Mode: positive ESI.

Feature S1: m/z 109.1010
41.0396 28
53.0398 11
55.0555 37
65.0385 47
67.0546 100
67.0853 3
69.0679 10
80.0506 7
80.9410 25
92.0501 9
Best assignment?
Precursor loses C3H6 to 67.0546. Tentative composition C8H13+. This spectrum alone may not be enough to confirm it. Estimated probability 0.81.

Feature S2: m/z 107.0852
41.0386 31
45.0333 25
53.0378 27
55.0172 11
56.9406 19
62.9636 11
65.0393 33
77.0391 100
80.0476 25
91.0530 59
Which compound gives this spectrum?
Precursor loses C3H6 to 65.0393. Composition C8H11+; not identified further. This scan alone may not settle the call. Estimated probability 0.98.

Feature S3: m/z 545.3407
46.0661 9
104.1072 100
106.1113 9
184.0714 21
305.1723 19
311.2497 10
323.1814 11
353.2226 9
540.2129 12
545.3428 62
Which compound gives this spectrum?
By mass alone: 104.1072 C5H14NO+, 46.0661 C2H8N+. Commonly read as 104.1072 (choline), though other structures fit. Formula candidates: C31H49N2O4S+ 0.09. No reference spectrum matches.

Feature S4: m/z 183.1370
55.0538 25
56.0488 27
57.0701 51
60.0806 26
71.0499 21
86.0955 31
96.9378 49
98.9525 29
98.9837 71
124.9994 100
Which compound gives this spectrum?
By mass alone: 71.0499 C4H7O+, 60.0806 C3H10N+, 57.0701 C4H9+, 55.0538 C4H7+. No formula scored well. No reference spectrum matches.

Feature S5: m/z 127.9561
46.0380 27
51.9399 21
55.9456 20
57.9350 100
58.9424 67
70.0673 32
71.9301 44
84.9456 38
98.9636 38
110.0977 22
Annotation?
Likely inorganic or metal-containing ion. This scan alone may not settle the call. Estimated probability 0.78.

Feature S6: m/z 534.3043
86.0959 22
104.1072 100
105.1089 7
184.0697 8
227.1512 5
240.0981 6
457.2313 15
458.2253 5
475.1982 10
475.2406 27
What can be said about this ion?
By mass alone: 104.1072 C5H14NO+, 86.0959 C5H12N+. Commonly read as 104.1072 (choline), 86.0959 (leucine or isoleucine immonium), though other structures fit. No formula scored well. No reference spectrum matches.

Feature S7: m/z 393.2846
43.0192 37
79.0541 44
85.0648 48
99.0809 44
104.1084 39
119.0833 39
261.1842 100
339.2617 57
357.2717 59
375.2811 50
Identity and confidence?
By mass alone: 99.0809 C6H11O+, 79.0541 C6H7+. No formula scored well. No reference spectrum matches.

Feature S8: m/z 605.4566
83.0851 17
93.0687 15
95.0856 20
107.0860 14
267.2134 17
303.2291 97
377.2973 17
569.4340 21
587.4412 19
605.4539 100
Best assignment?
Precursor loses 2 H2O to 569.4340. Tentative composition C40H61O4+. This scan alone may not settle the call.

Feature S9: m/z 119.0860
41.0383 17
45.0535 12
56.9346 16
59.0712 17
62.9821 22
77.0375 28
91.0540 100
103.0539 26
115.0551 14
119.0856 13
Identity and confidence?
Precursor loses C2H4 to 91.0540, C6H6 to 41.0383. Tentative composition C9H11+. This scan alone may not settle the call. Estimated probability 0.90.

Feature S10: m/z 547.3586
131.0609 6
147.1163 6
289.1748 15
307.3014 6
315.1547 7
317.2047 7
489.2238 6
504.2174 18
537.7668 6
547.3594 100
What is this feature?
By mass alone: 147.1163 C11H15+. No formula scored well. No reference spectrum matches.

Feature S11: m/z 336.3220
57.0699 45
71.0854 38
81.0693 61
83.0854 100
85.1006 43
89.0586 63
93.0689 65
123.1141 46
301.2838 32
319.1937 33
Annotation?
Precursor loses H2O + NH3 to 301.2838. By mass alone: 89.0586 C4H9O2+, 85.1006 C6H13+, 83.0854 C6H11+, 81.0693 C6H9+, 71.0854 C5H11+, 57.0699 C4H9+. Commonly read as 89.0586 (polyethylene glycol unit), though other structures fit. No formula scored well. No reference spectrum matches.

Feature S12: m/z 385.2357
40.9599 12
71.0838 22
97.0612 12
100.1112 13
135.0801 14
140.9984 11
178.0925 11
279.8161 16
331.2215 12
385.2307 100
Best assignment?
By mass alone: 100.1112 C6H14N+. No formula scored well. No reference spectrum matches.

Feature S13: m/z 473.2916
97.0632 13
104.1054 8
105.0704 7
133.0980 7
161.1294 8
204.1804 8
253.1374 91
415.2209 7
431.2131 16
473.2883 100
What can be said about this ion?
By mass alone: 105.0704 C8H9+. No formula scored well. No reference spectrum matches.

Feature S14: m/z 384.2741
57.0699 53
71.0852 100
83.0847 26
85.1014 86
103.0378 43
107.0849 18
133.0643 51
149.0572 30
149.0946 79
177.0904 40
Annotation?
Fragments: 177.0904 C11H13O2+, 133.0643 C9H9O+, 103.0378 C4H7O3+, 85.1014 C6H13+, 71.0852 C5H11+, 57.0699 C4H9+. Tentative composition C21H38NO5+. Estimated probability 0.85.

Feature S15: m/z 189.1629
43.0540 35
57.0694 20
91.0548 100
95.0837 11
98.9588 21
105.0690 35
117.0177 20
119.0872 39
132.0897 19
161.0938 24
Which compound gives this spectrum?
Tentative composition C14H21+. This scan alone may not settle the call. Estimated probability 0.84.

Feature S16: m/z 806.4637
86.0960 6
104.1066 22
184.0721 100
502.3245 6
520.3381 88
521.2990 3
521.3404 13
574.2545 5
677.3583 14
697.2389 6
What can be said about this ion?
By mass alone: 104.1066 C5H14NO+, 86.0960 C5H12N+. Commonly read as 104.1066 (choline), though other structures fit. No formula scored well. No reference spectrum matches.

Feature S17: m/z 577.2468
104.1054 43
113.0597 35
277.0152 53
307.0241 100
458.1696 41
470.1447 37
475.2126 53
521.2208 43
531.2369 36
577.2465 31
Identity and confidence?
No formula scored well. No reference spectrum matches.

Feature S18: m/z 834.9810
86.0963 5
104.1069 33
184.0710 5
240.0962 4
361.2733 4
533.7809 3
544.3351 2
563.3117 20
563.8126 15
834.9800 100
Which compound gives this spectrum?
By mass alone: 104.1069 C5H14NO+, 86.0963 C5H12N+. Commonly read as 104.1069 (choline), though other structures fit. No formula scored well. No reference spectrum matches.

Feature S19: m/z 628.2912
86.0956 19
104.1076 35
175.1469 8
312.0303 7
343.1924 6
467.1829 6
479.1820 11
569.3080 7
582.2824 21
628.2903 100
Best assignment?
Precursor loses CH2O2 to 582.2824. By mass alone: 104.1076 C5H14NO+, 86.0956 C5H12N+. Commonly read as 104.1076 (choline), 86.0956 (leucine or isoleucine immonium), though other structures fit. No formula scored well. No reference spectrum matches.

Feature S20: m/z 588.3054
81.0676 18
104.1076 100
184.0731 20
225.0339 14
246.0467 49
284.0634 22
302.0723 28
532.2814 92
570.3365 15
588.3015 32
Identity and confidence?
By mass alone: 104.1076 C5H14NO+. Commonly read as 104.1076 (choline), though other structures fit. No formula scored well. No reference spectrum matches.

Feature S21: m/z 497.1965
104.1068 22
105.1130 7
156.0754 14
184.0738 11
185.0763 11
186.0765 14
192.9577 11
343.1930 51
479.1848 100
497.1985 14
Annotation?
Precursor loses H2O to 479.1848. By mass alone: 104.1068 C5H14NO+. Commonly read as 104.1068 (choline), though other structures fit. No formula scored well. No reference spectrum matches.

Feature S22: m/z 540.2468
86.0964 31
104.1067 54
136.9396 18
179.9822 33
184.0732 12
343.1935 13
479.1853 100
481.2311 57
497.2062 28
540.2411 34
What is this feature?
By mass alone: 104.1067 C5H14NO+, 86.0964 C5H12N+. Commonly read as 104.1067 (choline), though other structures fit. No formula scored well. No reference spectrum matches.

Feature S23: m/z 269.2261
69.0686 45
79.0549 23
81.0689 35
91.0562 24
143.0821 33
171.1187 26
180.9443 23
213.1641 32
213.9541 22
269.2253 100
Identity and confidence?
Precursor loses C4H8 to 213.1641. Main product ions: 81.0689 C6H9+, 69.0686 C5H9+. Tentative composition C20H29+. Much of the strong signal is not assigned to this ion.

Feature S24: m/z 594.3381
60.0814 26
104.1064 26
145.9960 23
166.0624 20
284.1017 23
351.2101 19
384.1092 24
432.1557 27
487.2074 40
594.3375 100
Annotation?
By mass alone: 104.1064 C5H14NO+, 60.0814 C3H10N+. Commonly read as 104.1064 (choline), though other structures fit. No formula scored well. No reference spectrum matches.

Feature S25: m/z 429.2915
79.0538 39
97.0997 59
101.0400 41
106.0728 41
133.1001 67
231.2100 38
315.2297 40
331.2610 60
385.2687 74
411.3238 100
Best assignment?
By mass alone: 79.0538 C6H7+. No formula scored well. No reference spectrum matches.

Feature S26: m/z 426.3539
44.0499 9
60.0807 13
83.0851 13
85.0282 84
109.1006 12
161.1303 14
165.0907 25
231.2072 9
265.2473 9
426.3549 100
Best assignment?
By mass alone: 109.1006 C8H13+, 85.0282 C4H5O2+, 83.0851 C6H11+, 60.0807 C3H10N+, 44.0499 C2H6N+. Commonly read as 85.0282 (the acylcarnitine marker), though other structures fit. No formula scored well. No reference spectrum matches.

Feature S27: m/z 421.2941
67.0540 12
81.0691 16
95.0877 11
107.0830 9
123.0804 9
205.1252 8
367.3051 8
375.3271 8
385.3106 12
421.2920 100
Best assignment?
Assigned ions: 123.0804 C8H11O+, 81.0691 C6H9+, 67.0540 C5H7+. Tentative composition C25H41O5+.

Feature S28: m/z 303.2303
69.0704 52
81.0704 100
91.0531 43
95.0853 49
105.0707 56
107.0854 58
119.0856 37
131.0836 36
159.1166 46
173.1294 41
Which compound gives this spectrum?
Fragments: 107.0854 C8H11+, 105.0707 C8H9+, 81.0704 C6H9+. Tentative composition C20H31O2+. Estimated probability 0.85.

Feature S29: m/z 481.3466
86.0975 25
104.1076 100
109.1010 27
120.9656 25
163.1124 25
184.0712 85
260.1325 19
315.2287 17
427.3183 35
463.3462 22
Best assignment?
By mass alone: 163.1124 C11H15O+, 109.1010 C8H13+, 104.1076 C5H14NO+, 86.0975 C5H12N+. Commonly read as 104.1076 (choline), though other structures fit. No formula scored well. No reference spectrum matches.

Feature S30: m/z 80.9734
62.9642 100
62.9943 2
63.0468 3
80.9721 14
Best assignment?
Tentative composition CH2ClO2+. Estimated probability 0.54.
Structure candidates for CHClO2 [M+H]+, most likely first: 0.29 Chloroformic acid, O=C(O)Cl; 0.71 none of these

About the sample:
Species: Homo sapiens
MS platform: 6545 Q-TOF LC/MS
Data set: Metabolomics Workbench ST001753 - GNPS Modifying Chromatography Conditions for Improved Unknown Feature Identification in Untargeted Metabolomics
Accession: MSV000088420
